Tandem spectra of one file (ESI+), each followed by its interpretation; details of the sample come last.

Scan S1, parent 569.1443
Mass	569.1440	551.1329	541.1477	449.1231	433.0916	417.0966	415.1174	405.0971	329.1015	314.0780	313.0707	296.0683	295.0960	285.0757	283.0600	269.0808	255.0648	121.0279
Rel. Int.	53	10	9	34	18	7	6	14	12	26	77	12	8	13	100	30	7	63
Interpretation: Ion formula probably C32H25O10+. Confidence 0.83. It comes off at 11.5 min.
Fragment ions: 569.1440: precursor; 551.1329: C32H23O9+ (loss of H2O); 541.1477: C31H25O9+ (loss of CO); 417.0966: C24H17O7+ (loss of C8H8O3); 415.1174: C25H19O6+ (loss of C7H6O4); 329.1015: C18H17O6+; 314.0780: C17H14O6+•; 295.0960: C18H15O4+; 285.0757: C16H13O5+; 283.0600: C16H11O5+; 269.0808: C16H13O4+; 255.0648: C15H11O4+; 121.0279: C7H5O2+

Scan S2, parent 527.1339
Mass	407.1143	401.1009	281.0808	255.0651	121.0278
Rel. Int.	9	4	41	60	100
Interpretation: Ion formula probably C30H23O9+. Confidence 0.74. It comes off at 11.5 min.
Fragment ions: 401.1009: C24H17O6+ (loss of C6H6O3); 281.0808: C17H13O4+; 255.0651: C15H11O4+; 121.0278: C7H5O2+

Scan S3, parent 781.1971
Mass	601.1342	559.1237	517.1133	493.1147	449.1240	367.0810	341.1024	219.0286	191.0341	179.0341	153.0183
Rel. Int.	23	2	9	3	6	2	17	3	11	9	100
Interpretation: Ion formula probably C38H37O18+. Confidence 0.69. It comes off at 11.3 min.
Fragment ions: 191.0341: C10H7O4+; 179.0341: C9H7O4+; 153.0183: C7H5O4+

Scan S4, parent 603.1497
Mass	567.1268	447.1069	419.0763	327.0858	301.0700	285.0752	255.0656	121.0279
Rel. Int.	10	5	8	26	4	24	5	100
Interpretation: Ion formula probably C32H27O12+. Confidence 0.65. It comes off at 11.2 min.
Possible structures for C32H26O12 [M+H]+ (probability): Kelletinin I, O=C(OCC(OC(=O)c1ccc(O)cc1)C(COC(=O)c1ccc(O)cc1)OC(=O)c1ccc(O)cc1)c1ccc(O)cc1 (41%); not listed (59%)
Fragment ions: 567.1268: C32H23O10+ (loss of 2 H2O); 447.1069: C25H19O8+ (loss of C7H8O4); 327.0858: C18H15O6+; 301.0700: C16H13O6+; 285.0752: C16H13O5+; 121.0279: C7H5O2+

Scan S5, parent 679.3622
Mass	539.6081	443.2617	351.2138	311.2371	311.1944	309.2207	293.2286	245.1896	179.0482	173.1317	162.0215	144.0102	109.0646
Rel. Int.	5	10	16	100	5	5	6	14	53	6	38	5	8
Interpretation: Small ions: 173.1317 C13H17+, 109.0646 C7H9O+. It comes off at 11.6 min.

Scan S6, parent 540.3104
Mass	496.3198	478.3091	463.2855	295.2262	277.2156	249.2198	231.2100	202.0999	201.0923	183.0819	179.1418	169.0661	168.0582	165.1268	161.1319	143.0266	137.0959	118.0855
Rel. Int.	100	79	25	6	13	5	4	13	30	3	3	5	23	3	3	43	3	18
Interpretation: Mass differences fit CO2 to 496.3198. Small ions: 118.0855 C5H12NO2+. Tentative formulas, best first: C27H46N3O6S+ (98% of fragment height). It comes off at 11.5 min.

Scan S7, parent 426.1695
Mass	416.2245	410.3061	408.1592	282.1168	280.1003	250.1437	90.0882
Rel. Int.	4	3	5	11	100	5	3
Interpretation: Ion formula probably C19H28N3O6S+. It comes off at 11.2 min.

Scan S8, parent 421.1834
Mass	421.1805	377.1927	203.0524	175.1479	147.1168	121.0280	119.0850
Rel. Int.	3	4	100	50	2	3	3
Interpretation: C20H30NaO8+; most likely C20H30O8 as [M+Na]+. No structure assigned. Confidence 0.74. It comes off at 11.3 min.
Fragment ions: 421.1805: precursor; 203.0524: C6H12NaO6+; 175.1479: C13H19+

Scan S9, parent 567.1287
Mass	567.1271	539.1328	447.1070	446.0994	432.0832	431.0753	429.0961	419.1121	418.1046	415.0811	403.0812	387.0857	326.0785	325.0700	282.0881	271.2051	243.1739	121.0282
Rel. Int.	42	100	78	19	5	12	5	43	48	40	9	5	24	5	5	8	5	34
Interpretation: C32H23O10+; most likely C32H22O10 as [M+H]+. No structure assigned. Confidence 0.75. It comes off at 11.4 min.
Fragment ions: 567.1271: precursor; 539.1328: C31H23O9+ (loss of CO); 447.1070: C25H19O8+ (loss of C7H4O2); 446.0994: C25H18O8+•; 431.0753: C24H15O8+ (loss of C8H8O2); 429.0961: C25H17O7+ (loss of C7H6O3); 419.1121: C24H19O7+ (loss of C8H4O3); 387.0857: C23H15O6+ (loss of C9H8O4); 325.0700: C18H13O6+; 121.0282: C7H5O2+

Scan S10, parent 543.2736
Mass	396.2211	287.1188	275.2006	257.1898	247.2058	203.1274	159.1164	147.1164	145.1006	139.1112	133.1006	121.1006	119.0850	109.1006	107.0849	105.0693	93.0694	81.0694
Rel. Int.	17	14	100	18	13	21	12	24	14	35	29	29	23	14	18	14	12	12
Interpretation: Small ions: 159.1164 C12H15+, 147.1164 C11H15+, 145.1006 C11H13+, 139.1112 C9H15O+, 133.1006 C10H13+, 121.1006 C9H13+, 119.0850 C9H11+, 109.1006 C8H13+, 107.0849 C8H11+, 105.0693 C8H9+, 93.0694 C7H9+, 81.0694 C6H9+. It comes off at 11.5 min.

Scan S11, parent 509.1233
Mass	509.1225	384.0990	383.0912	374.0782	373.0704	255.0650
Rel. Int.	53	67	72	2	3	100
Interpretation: Ion formula probably C30H21O8+. Another ion of the same compound would help confirm this. Confidence 0.73. It comes off at 11.5 min.
Fragment ions: 509.1225: precursor; 384.0990: C24H16O5+•; 255.0650: C15H11O4+

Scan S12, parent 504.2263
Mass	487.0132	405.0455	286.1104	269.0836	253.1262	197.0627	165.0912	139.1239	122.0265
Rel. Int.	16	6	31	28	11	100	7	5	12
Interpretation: Ion formula probably C23H38NO9S+. Confidence 0.50. It comes off at 11.2 min.
Fragment ions: 286.1104: C13H20NO4S+; 269.0836: C13H17O4S+; 197.0627: C10H13O2S+; 165.0912: C10H13O2+; 122.0265: C3H8NO2S+

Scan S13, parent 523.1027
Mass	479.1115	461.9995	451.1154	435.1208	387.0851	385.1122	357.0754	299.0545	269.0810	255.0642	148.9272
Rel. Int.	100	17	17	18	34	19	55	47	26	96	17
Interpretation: Ion formula probably C30H19O9+. Confidence 0.66. It comes off at 11.2 min.
Fragment ions: 479.1115: C29H19O7+ (loss of CO2); 451.1154: C28H19O6+ (loss of C2O3); 435.1208: C28H19O5+ (loss of C2O4); 387.0851: C23H15O6+ (loss of C7H4O3); 357.0754: C22H13O5+ (loss of C8H6O4); 299.0545: C16H11O6+; 255.0642: C15H11O4+

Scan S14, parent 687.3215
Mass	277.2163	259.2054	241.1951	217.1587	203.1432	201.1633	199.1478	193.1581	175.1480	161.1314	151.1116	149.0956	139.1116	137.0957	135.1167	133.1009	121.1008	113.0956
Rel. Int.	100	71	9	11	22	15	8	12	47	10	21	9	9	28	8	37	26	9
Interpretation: Small ions: 151.1116 C10H15O+, 149.0956 C10H13O+, 139.1116 C9H15O+, 137.0957 C9H13O+, 135.1167 C10H15+, 133.1009 C10H13+, 121.1008 C9H13+, 113.0956 C7H13O+. It comes off at 11.5 min.

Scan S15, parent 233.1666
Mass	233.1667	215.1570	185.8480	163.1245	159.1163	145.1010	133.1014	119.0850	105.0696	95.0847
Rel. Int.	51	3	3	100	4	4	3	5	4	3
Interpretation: Ion formula probably C12H26O2P+. A better scan would help confirm this. Confidence 0.88. It comes off at 11.2 min.

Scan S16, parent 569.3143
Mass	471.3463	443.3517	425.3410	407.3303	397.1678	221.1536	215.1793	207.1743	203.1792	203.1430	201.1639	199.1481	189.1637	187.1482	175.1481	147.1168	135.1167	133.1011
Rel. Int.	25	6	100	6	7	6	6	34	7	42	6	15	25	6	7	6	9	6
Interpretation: C30H49O8S+; most likely C30H48O8S as [M+H]+. No structure assigned. Confidence 0.88. It comes off at 11.6 min.
Fragment ions: 471.3463: C30H47O4+ (loss of H2O4S); 443.3517: C29H47O3+ (loss of CH2O5S); 425.3410: C29H45O2+ (loss of CH4O6S); 407.3303: C29H43O+ (loss of CH6O7S); 221.1536: C14H21O2+; 215.1793: C16H23+; 207.1743: C14H23O+; 203.1792: C15H23+; 203.1430: C14H19O+; 201.1639: C15H21+; 199.1481: C15H19+; 189.1637: C14H21+; 187.1482: C14H19+; 175.1481: C13H19+; 147.1168: C11H15+; 135.1167: C10H15+; 133.1011: C10H13+

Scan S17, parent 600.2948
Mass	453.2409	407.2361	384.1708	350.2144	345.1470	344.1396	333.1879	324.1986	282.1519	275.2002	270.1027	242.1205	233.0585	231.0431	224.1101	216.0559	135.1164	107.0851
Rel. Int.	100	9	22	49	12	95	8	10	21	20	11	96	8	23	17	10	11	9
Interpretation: Small ions: 135.1164 C10H15+, 107.0851 C8H11+. Tentative formulas, best first: C28H46N3O9S+ (97% of fragment height). It comes off at 11.4 min.

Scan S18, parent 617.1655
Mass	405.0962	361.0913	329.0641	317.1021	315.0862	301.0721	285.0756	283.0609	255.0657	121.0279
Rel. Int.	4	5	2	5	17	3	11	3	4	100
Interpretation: Ion formula probably C33H29O12+. Confidence 0.66. It comes off at 11.5 min.
Possible structures for C33H28O12 [M+H]+ (probability): O=C(OCCC(OC(=O)c1ccc(O)cc1)C(COC(=O)c1ccc(O)cc1)OC(=O)c1ccc(O)cc1)c1ccc(O)cc1 (8%); O=C(OCC(COC(=O)c1cccc(O)c1)(COC(=O)c1cccc(O)c1)COC(=O)c1cccc(O)c1)c1cccc(O)c1 (5%); O=C(OCC(COC(=O)c1ccccc1O)(COC(=O)c1ccccc1O)COC(=O)c1ccccc1O)c1ccccc1O (4%); O=C(OCC(COC(=O)c1ccc(O)cc1)(COC(=O)c1ccc(O)cc1)COC(=O)c1ccc(O)cc1)c1ccc(O)cc1 (4%); not listed (79%)
Fragment ions: 361.0913: C18H17O8+; 315.0862: C17H15O6+; 285.0756: C16H13O5+; 121.0279: C7H5O2+

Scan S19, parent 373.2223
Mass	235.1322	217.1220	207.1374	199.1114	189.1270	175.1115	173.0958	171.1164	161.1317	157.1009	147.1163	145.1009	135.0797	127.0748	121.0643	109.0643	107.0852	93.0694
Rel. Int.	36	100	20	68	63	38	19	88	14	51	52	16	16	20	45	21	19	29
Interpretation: Tentative formulas, best first: C19H33O7+ (86% of fragment height). If right, neutral C19H32O7, [M+H]+. Assuming C19H33O7+: peaks explained: 207.1374 C13H19O2+, 199.1114 C14H15O+, 189.1270 C13H17O+, 175.1115 C12H15O+, 173.0958 C12H13O+, 171.1164 C13H15+, 161.1317 C12H17+, 157.1009 C12H13+, 147.1163 C11H15+, 145.1009 C11H13+, 135.0797 C9H11O+, 127.0748 C7H11O2+, 121.0643 C8H9O+, 109.0643 C7H9O+, 107.0852 C8H11+, 93.0694 C7H9+. It comes off at 11.3 min.

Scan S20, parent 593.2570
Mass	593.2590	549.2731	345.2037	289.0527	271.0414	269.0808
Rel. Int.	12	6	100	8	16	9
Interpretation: C28H42NaO12+; most likely C28H42O12 as [M+Na]+. No structure assigned. It comes off at 11.5 min.

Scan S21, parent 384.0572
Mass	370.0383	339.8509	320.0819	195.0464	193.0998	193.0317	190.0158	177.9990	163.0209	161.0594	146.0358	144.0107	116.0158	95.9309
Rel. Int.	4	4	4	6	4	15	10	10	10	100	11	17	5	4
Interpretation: Ion formula probably C16H18NO6S2+. Confidence 0.66. It comes off at 11.4 min.
Fragment ions: 195.0464: C10H11O2S+ (loss of C6H7NO4S); 193.0317: C10H9O2S+ (loss of C6H9NO4S); 190.0158: C6H8NO4S+ (loss of C10H10O2S); 177.9990: C5H8NO2S2+; 163.0209: C9H7OS+; 161.0594: C10H9O2+; 146.0358: C9H6O2+•; 144.0107: C5H6NO2S+; 116.0158: C4H6NOS+

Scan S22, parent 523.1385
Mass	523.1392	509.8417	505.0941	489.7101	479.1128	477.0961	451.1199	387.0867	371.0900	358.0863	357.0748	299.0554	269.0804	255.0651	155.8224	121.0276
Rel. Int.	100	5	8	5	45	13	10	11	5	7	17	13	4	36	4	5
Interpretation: Small ions: 121.0276 C7H5O2+. Tentative formulas, best first: C26H28NaO8S+ (81% of fragment height). It comes off at 11.2 min.

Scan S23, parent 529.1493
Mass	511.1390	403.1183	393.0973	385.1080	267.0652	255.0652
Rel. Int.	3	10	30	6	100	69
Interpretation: C30H25O9+; most likely C30H24O9 as [M+H]+. No structure assigned. It comes off at 11.6 min.

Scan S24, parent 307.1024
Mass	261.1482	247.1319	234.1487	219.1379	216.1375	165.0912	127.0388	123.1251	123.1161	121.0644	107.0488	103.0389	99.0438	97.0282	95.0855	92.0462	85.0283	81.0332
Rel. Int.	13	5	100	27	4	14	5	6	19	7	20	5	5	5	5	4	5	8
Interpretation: Ion formula probably C12H19O9+. This spectrum alone may not be enough to confirm it. Some main peaks are unassigned, so the spectrum may be mixed. It comes off at 11.2 min.

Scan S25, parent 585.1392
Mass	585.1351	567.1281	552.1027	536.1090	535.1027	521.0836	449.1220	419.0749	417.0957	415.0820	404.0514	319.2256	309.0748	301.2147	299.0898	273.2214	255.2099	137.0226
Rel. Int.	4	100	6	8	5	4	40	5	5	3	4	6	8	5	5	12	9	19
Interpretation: Ion formula probably C32H25O11+. Confidence 0.68. It comes off at 11.4 min.
Fragment ions: 585.1351: precursor; 567.1281: C32H23O10+ (loss of H2O); 449.1220: C25H21O8+ (loss of C7H4O3); 419.0749: C23H15O8+ (loss of C9H10O3); 417.0957: C24H17O7+ (loss of C8H8O4); 309.0748: C18H13O5+; 299.0898: C17H15O5+; 137.0226: C7H5O3+

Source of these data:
Instrument: Orbitrap Fusion
Preparation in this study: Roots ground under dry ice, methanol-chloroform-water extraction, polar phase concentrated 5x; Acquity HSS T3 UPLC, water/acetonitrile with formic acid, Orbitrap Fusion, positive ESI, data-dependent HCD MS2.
Sample: method: HSS T3 reversed-phase LC, positive ESI, Orbitrap Fusion; run type: pooled QC
Data set: Sorghum Root Metabolomics
